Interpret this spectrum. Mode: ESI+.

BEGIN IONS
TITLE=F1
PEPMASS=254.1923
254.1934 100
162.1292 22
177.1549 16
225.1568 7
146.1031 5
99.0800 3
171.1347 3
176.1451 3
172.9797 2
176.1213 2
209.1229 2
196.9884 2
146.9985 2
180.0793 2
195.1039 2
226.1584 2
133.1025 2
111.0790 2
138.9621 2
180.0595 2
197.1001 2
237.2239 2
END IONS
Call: Best ion formula, uncertain: C18H24N+. Another ion of the same compound would help confirm this. Retention time: 6.2 min.

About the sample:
Species: Mus musculus
MS platform: Bruker impact HD (Q-TOF)
Preparation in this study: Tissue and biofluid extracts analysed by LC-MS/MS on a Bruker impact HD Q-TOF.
Time: embryonic day 17.5
Treatment: saline (vehicle control)
Material: fetal brain
Study: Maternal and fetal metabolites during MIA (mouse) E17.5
